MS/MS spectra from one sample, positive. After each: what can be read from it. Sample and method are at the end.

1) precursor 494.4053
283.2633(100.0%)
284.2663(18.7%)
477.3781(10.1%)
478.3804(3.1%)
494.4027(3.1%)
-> Ion formula C26H56NO7+; adduct and structure open. Much of the strong signal is not assigned to this ion. Retention 7.6 min.

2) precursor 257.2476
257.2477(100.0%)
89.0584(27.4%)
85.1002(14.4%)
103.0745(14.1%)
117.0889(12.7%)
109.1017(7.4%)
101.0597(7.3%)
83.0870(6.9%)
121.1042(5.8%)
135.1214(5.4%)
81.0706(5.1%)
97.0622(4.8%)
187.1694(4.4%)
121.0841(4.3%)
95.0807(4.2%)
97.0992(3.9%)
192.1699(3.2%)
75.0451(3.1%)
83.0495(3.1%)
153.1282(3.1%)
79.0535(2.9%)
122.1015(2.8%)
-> Ion formula C16H33O2+; adduct and structure open. Retention 7.6 min.

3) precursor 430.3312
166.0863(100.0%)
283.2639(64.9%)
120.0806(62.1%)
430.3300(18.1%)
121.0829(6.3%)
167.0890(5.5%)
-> Ion formula C27H44NO3+; adduct and structure open. A better scan would help confirm this. Retention 7.7 min.
Peak assignments: m/z 430.3300 precursor; m/z 166.0863 C9H12NO2+; m/z 120.0806 C8H10N+

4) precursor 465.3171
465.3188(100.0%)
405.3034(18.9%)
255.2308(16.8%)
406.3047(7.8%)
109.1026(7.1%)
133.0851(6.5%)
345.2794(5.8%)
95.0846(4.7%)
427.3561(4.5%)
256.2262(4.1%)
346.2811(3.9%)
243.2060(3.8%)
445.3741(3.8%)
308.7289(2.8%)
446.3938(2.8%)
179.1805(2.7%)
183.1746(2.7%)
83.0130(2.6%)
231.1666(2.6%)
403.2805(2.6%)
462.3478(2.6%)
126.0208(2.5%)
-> Best ion formula, uncertain: C25H46NaO6+. A better scan would help confirm this. Retention 7.7 min.

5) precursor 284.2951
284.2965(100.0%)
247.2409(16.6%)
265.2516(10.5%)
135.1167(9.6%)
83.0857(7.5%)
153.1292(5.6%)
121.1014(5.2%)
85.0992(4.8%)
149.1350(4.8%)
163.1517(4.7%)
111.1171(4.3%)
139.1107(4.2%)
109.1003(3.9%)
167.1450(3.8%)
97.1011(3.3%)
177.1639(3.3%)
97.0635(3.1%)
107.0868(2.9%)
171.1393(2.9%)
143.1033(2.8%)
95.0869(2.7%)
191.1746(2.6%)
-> Fragments with one fitting formula: 97.1011 C7H13+, 83.0857 C6H11+. Tentative formulas, best first: C18H38NO+, score 0.10. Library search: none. Retention 7.8 min.

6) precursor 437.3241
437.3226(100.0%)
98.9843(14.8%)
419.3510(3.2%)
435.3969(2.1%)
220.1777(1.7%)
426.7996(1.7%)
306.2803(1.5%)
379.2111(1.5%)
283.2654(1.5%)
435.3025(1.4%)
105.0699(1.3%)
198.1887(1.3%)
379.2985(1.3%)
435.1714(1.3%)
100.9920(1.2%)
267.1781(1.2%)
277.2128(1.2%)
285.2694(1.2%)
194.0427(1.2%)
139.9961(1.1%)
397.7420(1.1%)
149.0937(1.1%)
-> Best ion formula, uncertain: C24H46NaO5+. This ion alone may not settle the call. Retention 7.8 min.
Peak assignments: m/z 437.3226 precursor; m/z 277.2128 C16H30NaO2+; m/z 149.0937 C8H14NaO+; m/z 105.0699 C8H9+

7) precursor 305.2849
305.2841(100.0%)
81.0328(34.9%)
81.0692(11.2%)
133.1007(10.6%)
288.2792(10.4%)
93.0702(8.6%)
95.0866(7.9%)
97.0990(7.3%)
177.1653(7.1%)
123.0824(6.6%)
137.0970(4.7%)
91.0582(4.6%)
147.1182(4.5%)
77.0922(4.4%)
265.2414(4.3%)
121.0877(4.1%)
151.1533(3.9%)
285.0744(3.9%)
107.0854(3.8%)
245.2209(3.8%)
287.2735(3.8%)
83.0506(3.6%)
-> Ion formula C21H37O+; adduct and structure open. A better scan would help confirm this. Retention 7.8 min.

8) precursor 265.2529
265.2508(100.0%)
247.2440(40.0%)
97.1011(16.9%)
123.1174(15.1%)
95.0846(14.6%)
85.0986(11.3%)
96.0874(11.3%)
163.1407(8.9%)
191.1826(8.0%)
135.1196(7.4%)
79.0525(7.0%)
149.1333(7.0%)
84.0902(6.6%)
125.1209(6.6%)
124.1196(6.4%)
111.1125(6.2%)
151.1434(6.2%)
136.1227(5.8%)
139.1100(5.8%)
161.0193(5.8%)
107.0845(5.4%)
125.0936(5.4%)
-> Ion formula C18H33O+; adduct and structure open. Retention 7.8 min.

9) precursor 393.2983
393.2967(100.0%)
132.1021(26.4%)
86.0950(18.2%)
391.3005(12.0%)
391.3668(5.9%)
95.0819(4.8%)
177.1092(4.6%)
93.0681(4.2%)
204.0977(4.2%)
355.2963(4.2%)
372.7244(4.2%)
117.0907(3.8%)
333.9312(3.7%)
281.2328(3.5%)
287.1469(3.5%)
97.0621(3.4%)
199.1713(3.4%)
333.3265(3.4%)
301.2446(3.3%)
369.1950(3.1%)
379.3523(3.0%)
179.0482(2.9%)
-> Fragments with one fitting formula: 132.1021 C6H14NO2+, 117.0907 C6H13O2+. No formula scored well. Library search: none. Retention 7.8 min.

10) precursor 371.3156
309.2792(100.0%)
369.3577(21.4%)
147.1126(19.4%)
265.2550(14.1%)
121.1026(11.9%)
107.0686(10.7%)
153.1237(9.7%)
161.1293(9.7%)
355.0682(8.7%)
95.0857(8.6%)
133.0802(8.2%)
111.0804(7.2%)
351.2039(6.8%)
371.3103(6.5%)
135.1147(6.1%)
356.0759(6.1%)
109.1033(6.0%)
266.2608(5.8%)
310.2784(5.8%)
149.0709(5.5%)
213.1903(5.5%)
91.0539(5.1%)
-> Best ion formula, uncertain: C22H43O4+. Retention 7.8 min.

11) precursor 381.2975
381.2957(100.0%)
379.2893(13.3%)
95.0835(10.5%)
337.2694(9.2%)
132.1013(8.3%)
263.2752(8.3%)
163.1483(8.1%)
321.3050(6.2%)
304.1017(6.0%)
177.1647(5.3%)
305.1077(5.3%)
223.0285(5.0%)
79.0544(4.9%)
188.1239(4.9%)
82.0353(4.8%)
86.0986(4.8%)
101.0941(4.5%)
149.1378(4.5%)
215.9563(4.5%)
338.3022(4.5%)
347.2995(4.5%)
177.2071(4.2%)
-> Best ion formula, uncertain: C21H42NaO4+. A better scan would help confirm this. Retention 7.8 min.

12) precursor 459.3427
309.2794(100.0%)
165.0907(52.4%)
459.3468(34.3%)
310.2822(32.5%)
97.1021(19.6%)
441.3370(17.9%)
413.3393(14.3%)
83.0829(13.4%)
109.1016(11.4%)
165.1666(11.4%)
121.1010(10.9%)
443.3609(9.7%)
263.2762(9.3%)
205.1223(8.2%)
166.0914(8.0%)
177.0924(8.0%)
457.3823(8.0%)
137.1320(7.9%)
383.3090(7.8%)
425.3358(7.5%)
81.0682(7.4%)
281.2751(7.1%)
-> Fragments with one fitting formula: 165.0907 C10H13O2+, 137.1320 C10H17+, 121.1010 C9H13+. No formula scored well. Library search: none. Retention 7.8 min.

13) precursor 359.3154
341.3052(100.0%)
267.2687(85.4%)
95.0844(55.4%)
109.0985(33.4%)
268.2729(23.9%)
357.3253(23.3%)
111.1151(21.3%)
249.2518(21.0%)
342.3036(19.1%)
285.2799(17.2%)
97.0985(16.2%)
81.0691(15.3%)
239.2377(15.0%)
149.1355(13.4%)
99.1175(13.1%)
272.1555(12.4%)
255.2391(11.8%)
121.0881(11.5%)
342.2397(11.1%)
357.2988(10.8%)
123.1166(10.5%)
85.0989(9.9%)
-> Ion formula C21H43O4+; adduct and structure open. A better scan would help confirm this. Retention 7.8 min.

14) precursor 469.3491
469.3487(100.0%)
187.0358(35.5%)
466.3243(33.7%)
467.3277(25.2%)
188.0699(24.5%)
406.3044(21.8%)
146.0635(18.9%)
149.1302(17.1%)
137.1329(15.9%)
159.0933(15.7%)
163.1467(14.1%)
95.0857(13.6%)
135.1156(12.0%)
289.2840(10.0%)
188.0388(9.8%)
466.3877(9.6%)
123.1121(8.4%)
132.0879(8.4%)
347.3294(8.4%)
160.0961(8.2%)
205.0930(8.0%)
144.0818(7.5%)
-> Neutral losses: C6H12O6 to 289.2840. Fragments with one fitting formula: 160.0961 C7H14NO3+, 95.0857 C7H11+. No formula scored well. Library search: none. Retention 7.8 min.

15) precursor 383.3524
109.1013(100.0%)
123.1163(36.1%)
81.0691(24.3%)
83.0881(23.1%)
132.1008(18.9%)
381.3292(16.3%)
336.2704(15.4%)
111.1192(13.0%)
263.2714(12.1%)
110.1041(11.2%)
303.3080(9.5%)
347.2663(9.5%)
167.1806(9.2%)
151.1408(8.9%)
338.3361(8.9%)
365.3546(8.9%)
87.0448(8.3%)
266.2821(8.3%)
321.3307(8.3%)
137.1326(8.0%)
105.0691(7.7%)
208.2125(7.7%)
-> Best ion formula, uncertain: C24H47O3+. Retention 7.9 min.
Candidates for C24H46O3 [M+H]+, with the chance of each: 0.14 CCC(CC(C)C1CCCCC1O)C1CCC(OC(C)OC(C)(C)C)CC1; 0.04 [(6S)-6-hydroxy-3-methylhenicos-3-enyl] acetate, CCCCCCCCCCCCCCCC(O)CC=C(C)CCOC(C)=O; 0.82 none of these
Peak assignments: m/z 137.1326 C10H17+; m/z 123.1163 C9H15+; m/z 109.1013 C8H13+; m/z 105.0691 C8H9+; m/z 87.0448 C4H7O2+; m/z 81.0691 C6H9+

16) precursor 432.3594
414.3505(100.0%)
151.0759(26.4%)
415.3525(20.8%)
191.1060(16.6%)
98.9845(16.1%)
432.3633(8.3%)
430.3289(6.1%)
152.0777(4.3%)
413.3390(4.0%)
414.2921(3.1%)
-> Best ion formula, uncertain: C26H46N3O2+. A better scan would help confirm this. Retention 7.9 min.

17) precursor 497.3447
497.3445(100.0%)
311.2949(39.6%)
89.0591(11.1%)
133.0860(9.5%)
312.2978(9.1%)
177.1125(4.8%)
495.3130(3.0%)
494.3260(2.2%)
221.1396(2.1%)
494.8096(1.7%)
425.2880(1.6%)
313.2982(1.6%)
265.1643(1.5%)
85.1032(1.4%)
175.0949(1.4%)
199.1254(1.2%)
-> Best ion formula, uncertain: C26H50NaO7+. Retention 7.9 min.

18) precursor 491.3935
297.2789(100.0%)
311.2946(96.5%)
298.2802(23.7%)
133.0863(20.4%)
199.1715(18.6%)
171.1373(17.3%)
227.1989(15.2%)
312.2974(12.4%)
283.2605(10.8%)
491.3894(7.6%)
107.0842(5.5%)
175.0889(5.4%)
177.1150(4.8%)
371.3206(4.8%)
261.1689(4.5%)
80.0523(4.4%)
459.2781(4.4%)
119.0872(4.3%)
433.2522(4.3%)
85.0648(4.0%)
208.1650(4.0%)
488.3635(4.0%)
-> C27H55O7+; most likely C27H54O7 as [M+H]+. No structure assigned. A better scan would help confirm this. Retention 7.9 min.
Candidates for C27H54O7 [M+H]+, with the chance of each: 0.15 CCCCCCCCCCCCCCCCC(=O)OCCOCCOCCOCCOCCO (in silico); 0.85 none of these
Peak assignments: m/z 491.3894 precursor; m/z 311.2946 C20H39O2+; m/z 297.2789 C19H37O2+; m/z 261.1689 C13H25O5+; m/z 171.1373 C10H19O2+; m/z 85.0648 C5H9O+

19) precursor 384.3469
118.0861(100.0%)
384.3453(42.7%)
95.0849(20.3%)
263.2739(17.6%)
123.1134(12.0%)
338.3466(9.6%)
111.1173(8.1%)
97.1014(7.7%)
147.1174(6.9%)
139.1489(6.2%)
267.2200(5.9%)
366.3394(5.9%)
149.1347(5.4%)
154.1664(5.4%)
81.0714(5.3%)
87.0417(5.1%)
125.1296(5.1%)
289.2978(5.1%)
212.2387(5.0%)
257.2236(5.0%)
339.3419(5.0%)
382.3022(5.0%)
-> C23H46NO3+; most likely C23H45NO3 as [M+H]+. No structure assigned. Likely class: Carboxylic acids and derivatives. Retention 7.9 min.
Candidates for C23H45NO3 [M+H]+, with the chance of each: 0.12 2-(octadecanoylamino)pentanoic acid, CCCCCCCCCCCCCCCCCC(=O)NC(CCC)C(=O)O; 0.07 N-Stearoyl valine, CCCCCCCCCCCCCCCCCC(=O)NC(C(=O)O)C(C)C; 0.81 none of these
Peak assignments: m/z 384.3453 precursor; m/z 147.1174 C11H15+; m/z 118.0861 C5H12NO2+; m/z 111.1173 C8H15+; m/z 97.1014 C7H13+; m/z 95.0849 C7H11+

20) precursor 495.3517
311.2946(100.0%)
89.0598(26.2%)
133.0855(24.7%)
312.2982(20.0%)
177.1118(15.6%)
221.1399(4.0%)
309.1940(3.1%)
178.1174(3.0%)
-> Fragments with one fitting formula: 133.0855 C6H13O3+, 89.0598 C4H9O2+. Tentative formulas, best first: C25H51O9+, score 0.23. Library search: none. Retention 7.9 min.

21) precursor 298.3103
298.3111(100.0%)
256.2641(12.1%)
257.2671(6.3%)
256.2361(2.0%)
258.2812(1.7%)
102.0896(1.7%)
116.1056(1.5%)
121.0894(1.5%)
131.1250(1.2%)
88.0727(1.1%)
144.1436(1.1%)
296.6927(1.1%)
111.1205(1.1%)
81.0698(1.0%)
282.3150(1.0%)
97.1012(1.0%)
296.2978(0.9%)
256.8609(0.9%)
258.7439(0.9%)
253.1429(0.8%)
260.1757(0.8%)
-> Ion formula C19H40NO+; adduct and structure open. Retention 8.0 min.

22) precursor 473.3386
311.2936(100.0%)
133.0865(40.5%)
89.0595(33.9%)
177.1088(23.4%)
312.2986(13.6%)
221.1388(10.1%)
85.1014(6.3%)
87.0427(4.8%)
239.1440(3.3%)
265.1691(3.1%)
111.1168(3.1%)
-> Best ion formula, uncertain: C28H45N2O4+. A better scan would help confirm this. Retention 8.0 min.
Peak assignments: m/z 311.2936 C20H39O2+; m/z 85.1014 C6H13+

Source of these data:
Source: Homo sapiens
Instrument: maXis
Study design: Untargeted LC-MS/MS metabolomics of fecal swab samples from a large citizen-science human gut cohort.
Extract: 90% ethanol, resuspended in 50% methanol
Clinical group: unhealthy (not otherwise specified)
Material: feces
Data set: AmericanGut3K dataset
Keywords: Fecal
